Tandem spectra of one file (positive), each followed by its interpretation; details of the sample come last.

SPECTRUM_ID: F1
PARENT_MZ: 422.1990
[116.0694, 171]
[130.0695, 157] "C6H12NS+"
[161.9986, 134] "C3H4N3O3S+"
[162.0259, 530] "C8H6N2S+•"
[173.1020, 318]
[220.1318, 134] "C8H18N3O4+"
[251.1039, 138]
[259.1464, 157] "C15H19N2O2+"
[276.1268, 475] "C12H22NO4S+"
[277.1346, 212] "C15H19NO4+•"
[293.1501, 387] "C15H21N2O4+"
[334.0396, 138]
[340.0419, 189]
[347.1707, 346] "C14H25N3O7+•"
[371.7503, 166]
[376.1505, 152]
[391.1554, 175] "C16H27N2O7S+ (CH5N lost)"
[393.0453, 184]
[404.1782, 212]
[410.6790, 143]
[420.1873, 180]
[422.1986, 1000] "precursor"
Assignment: Likely formula C17H31N3O7S ([M+H]+, ion C17H32N3O7S+). A better scan would help confirm this. tR 1.9 min.
Possible structures for C17H31N3O7S [M+H]+ (probability): CCCC(C)(CCO)SCC(NC(=O)CCC(N)C(=O)O)C(=O)NCC(=O)O 9% | CCCCC(CCO)SCC(NC(=O)CCC(N)C(=O)O)C(=O)NCC(=O)O (in silico) 7% | something else 84%

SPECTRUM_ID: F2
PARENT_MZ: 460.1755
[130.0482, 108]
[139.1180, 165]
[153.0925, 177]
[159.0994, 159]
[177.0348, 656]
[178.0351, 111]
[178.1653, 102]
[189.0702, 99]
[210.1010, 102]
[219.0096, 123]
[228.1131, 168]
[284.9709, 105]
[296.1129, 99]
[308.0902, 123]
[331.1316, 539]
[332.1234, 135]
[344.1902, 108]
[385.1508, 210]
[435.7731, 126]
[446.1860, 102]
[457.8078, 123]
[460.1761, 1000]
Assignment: Not annotated. tR 2.0 min.

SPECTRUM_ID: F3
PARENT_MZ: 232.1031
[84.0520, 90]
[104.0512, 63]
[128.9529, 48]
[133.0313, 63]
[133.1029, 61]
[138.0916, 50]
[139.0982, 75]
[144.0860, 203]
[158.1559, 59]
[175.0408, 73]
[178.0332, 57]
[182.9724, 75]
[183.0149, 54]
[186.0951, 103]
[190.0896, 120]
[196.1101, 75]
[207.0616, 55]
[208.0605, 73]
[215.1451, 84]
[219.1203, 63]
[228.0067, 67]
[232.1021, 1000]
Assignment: Not annotated. tR 2.3 min.

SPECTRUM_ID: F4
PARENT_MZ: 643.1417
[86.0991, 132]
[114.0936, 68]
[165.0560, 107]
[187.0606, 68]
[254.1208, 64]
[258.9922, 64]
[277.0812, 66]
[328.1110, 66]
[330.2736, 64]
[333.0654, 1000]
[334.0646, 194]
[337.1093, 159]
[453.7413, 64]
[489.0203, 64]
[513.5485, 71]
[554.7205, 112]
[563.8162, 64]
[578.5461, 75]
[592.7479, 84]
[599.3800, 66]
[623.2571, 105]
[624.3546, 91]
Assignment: [2M+Na]+ of C12H14N4O4S; best candidate, uncertain: Sulfadimethoxine, COc1cc(NS(=O)(=O)c2ccc(N)cc2)nc(OC)n1. This ion alone may not settle the call. tR 2.4 min.

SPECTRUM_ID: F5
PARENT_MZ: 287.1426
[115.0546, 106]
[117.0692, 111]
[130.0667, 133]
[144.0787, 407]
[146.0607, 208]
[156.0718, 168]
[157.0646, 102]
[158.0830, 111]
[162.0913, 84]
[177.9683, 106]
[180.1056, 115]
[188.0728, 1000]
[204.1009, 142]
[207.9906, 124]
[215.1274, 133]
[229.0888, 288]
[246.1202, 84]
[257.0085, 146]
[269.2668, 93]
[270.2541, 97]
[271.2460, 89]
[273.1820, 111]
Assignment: Fragments with one fitting formula: 158.0830 C7H12NO3+, 115.0546 C9H7+. tR 2.5 min.

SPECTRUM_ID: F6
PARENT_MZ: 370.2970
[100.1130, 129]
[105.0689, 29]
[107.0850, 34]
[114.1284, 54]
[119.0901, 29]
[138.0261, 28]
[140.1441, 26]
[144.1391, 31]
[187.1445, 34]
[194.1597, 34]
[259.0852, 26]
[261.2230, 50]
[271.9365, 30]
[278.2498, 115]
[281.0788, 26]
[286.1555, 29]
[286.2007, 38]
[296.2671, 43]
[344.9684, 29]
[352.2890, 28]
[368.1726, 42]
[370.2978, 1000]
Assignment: Ion formula probably C21H40NO4+. tR 2.6 min.

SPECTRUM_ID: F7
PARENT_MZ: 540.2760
[111.0763, 62]
[214.0509, 54]
[225.9259, 60]
[233.0551, 67]
[233.1131, 52] "C13H17N2S+"
[233.1916, 1000] "C16H25O+"
[233.9990, 64]
[234.1925, 159]
[254.9209, 65]
[269.0950, 92] "C15H13N2O3+"
[273.8652, 52]
[308.0927, 471] "C10H18N3O6S+"
[309.0835, 52]
[439.2345, 52]
[451.4931, 80]
[498.4987, 65]
[507.5044, 107]
[507.9943, 54]
[514.0215, 82]
[521.0225, 54]
[521.0611, 58]
[540.2804, 95] "precursor"
Assignment: Likely formula C26H41N3O7S ([M+H]+, ion C26H42N3O7S+). A better scan would help confirm this. tR 2.7 min.

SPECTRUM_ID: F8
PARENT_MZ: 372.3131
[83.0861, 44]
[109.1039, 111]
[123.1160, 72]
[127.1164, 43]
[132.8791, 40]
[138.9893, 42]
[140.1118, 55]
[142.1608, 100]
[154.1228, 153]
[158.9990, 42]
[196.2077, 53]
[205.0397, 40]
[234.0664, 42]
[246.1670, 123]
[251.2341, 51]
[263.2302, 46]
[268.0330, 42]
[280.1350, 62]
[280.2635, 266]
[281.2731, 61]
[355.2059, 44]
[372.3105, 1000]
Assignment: Fragments with one fitting formula: 142.1608 C9H20N+, 83.0861 C6H11+. tR 2.7 min.

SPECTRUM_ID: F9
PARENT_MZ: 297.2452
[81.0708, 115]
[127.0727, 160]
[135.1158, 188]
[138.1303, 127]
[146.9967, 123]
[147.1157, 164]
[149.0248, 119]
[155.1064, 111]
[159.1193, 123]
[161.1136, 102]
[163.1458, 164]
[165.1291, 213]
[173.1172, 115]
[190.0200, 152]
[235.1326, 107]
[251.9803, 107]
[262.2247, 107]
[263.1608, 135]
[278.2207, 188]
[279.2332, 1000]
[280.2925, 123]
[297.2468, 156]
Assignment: Ion formula probably C18H33O3+. tR 2.9 min.

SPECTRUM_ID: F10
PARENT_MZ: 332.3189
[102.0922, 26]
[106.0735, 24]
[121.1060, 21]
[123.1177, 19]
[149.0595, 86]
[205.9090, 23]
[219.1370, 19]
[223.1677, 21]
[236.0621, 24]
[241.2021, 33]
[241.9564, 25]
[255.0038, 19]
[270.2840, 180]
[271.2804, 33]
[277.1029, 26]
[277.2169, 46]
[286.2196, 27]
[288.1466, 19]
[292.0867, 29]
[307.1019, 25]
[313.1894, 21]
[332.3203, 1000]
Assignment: Ion formula probably C19H42NO3+. A better scan would help confirm this. tR 3.1 min.

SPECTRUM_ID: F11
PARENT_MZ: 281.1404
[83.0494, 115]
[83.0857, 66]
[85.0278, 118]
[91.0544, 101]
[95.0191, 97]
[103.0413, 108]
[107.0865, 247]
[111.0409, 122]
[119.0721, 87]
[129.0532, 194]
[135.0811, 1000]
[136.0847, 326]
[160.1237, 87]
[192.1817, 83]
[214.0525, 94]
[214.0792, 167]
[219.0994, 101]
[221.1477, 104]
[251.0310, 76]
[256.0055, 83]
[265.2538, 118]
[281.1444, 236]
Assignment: Fragments with one fitting formula: 119.0721 C5H11O3+, 107.0865 C8H11+, 91.0544 C7H7+, 83.0857 C6H11+. tR 3.3 min.

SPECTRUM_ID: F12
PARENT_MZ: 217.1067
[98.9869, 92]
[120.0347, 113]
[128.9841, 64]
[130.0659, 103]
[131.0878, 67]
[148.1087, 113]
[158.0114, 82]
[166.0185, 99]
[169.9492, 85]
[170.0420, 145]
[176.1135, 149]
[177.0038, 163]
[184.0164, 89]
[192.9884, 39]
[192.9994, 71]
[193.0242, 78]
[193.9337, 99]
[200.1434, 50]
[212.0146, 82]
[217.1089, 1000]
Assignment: Fragments with one fitting formula: 148.1087 C5H14N3O2+. tR 3.5 min.

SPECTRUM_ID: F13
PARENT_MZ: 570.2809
[81.0713, 87] "C6H9+"
[104.1057, 195]
[117.0698, 92]
[118.9946, 66]
[133.1039, 164]
[171.1228, 80]
[256.9769, 77]
[283.2492, 87]
[349.1002, 77]
[373.2552, 87]
[385.2767, 1000] "C25H37O3+"
[386.2759, 202]
[401.1900, 77]
[417.1573, 75]
[448.2860, 68]
[450.5530, 75]
[483.2612, 80]
[499.5187, 70]
[504.1575, 70]
[504.6983, 77]
[507.2280, 75]
[570.2806, 357] "precursor"
Assignment: Ion formula C28H45NO9P+; adduct and structure open. A better scan would help confirm this. tR 3.7 min.

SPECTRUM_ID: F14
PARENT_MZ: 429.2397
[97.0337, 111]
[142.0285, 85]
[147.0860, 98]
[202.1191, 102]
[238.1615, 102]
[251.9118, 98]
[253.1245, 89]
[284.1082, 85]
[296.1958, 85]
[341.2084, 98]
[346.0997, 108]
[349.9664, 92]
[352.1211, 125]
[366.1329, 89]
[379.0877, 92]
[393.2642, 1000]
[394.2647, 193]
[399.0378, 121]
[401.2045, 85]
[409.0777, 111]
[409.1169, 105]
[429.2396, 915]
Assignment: Losses from the precursor: HCl to 393.2642. tR 4.0 min.

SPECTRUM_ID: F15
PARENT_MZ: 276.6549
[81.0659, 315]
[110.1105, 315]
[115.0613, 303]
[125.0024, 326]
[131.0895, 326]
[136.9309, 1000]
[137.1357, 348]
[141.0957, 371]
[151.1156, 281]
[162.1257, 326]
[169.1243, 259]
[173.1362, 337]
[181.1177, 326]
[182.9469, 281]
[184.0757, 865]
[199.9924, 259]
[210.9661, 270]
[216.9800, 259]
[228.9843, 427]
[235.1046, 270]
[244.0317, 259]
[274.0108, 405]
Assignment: Unknown. tR 4.1 min.

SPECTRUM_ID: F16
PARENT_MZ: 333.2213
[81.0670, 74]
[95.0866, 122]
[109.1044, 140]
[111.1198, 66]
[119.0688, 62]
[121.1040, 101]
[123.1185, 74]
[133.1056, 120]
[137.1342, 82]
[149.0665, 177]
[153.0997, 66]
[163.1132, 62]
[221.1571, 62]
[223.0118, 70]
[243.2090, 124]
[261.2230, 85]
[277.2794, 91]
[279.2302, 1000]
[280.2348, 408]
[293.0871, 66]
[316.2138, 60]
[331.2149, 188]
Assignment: Fragments with one fitting formula: 163.1132 C11H15O+, 137.1342 C10H17+, 123.1185 C9H15+, 95.0866 C7H11+. tR 4.6 min.

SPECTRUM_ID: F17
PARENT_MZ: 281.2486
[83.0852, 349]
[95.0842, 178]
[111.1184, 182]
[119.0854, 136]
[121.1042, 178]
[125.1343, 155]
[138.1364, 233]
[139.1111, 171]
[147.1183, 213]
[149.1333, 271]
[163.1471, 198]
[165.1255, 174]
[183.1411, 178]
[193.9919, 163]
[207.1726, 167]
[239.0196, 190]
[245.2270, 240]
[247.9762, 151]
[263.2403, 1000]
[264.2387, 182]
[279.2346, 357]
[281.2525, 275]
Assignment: A weak lead: FA 18:2, C18H32O2, [M+H]+. tR 4.6 min.

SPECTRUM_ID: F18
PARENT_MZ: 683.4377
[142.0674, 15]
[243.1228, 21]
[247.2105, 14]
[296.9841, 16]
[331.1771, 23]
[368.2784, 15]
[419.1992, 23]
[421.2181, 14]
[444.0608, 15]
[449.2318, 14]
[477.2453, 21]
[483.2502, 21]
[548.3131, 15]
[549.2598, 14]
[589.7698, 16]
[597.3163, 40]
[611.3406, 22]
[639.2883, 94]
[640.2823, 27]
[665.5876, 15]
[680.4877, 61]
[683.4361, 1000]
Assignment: Ion formula probably C35H64NaO11+. This ion alone may not settle the call. tR 4.9 min.

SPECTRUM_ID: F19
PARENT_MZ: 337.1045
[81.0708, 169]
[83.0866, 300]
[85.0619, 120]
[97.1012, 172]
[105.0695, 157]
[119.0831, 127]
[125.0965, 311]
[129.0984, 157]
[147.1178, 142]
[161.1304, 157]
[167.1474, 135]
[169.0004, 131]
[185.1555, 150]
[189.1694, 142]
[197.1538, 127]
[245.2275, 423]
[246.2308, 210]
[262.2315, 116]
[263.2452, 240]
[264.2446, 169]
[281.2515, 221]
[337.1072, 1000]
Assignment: Ion formula probably C18H18NaO5+. A better scan would help confirm this. tR 5.2 min.

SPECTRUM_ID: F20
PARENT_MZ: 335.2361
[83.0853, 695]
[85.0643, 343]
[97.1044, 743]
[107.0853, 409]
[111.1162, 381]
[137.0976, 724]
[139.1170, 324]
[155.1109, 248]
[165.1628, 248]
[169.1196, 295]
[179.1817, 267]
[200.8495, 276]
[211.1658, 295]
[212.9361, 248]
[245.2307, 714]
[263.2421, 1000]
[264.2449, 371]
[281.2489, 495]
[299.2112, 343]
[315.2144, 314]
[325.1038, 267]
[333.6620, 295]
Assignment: Fragments with one fitting formula: 137.0976 C9H13O+, 83.0853 C6H11+. tR 5.2 min.

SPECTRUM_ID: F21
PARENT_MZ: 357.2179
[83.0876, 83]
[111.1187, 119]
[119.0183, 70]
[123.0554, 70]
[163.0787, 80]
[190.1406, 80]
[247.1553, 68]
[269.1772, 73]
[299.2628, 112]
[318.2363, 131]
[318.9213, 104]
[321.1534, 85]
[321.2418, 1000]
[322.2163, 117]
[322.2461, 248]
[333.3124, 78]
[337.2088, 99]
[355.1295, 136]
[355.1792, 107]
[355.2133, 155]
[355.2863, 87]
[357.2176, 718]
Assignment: Losses from the precursor: HCl to 321.2418. tR 5.2 min.

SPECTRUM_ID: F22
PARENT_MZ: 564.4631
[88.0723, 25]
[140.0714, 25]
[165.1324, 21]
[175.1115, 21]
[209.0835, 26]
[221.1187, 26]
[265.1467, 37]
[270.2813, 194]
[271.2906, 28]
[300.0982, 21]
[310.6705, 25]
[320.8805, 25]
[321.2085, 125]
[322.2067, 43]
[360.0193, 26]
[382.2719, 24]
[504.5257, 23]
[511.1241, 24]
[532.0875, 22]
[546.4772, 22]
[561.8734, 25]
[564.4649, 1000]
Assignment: Tentative formulas, best first: C34H62NO5+, score 0.49. tR 5.7 min.

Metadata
Sample origin: Mus musculus
MS platform: Bruker impact HD (Q-TOF)
Preparation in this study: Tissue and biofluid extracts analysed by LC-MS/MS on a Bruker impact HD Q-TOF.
Time: embryonic day 17.5
Material: fetal brain
Treatment: saline (vehicle control)
Data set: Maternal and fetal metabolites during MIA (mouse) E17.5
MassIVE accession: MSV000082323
